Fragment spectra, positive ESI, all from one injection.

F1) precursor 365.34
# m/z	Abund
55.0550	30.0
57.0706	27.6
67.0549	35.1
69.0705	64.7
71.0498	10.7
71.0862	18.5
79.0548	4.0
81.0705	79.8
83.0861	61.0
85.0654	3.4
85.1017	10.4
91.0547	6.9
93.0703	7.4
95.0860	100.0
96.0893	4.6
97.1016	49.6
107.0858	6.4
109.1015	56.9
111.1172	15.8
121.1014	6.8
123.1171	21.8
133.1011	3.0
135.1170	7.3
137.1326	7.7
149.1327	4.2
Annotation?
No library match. Formula: undetermined. Low-mass fragments fit 137.1326 C10H17+, 135.1170 C10H15+, 123.1171 C9H15+, 111.1172 C8H15+, 109.1015 C8H13+, 107.0858 C8H11+, 97.1016 C7H13+, 95.0860 C7H11+, 93.0703 C7H9+, 91.0547 C7H7+, 85.1017 C6H13+, 83.0861 C6H11+, 81.0705 C6H9+, 71.0862 C5H11+. It comes off at 8.2 min.

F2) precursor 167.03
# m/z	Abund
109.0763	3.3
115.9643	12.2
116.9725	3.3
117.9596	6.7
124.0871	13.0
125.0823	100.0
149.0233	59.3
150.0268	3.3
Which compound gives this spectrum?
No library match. Formula: undetermined. It comes off at 8.3 min.

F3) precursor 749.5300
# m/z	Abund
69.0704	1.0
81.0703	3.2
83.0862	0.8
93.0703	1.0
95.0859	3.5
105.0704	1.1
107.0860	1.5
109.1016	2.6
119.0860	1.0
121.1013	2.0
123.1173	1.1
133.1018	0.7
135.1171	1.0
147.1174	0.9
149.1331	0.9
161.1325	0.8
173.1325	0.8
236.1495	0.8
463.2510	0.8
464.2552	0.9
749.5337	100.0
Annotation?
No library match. Formula: undetermined. Low-mass fragments fit 173.1325 C13H17+, 161.1325 C12H17+, 149.1331 C11H17+, 147.1174 C11H15+, 135.1171 C10H15+, 133.1018 C10H13+, 123.1173 C9H15+, 119.0860 C9H11+, 109.1016 C8H13+, 107.0860 C8H11+, 105.0704 C8H9+, 95.0859 C7H11+, 93.0703 C7H9+, 83.0862 C6H11+, 81.0703 C6H9+, 69.0704 C5H9+. It comes off at 8.3 min.

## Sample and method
Source: Euphorbiaceae
MS platform: Q-Exactive Plus
Preparation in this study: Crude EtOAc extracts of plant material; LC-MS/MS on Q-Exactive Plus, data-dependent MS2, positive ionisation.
Method: Q-Exactive Plus, ddMS2, positive mode
Setting: New Caledonia
Material: plant crude extract
Extract: ethyl acetate
Dataset: New Caledonian Euphorbiaceae part2
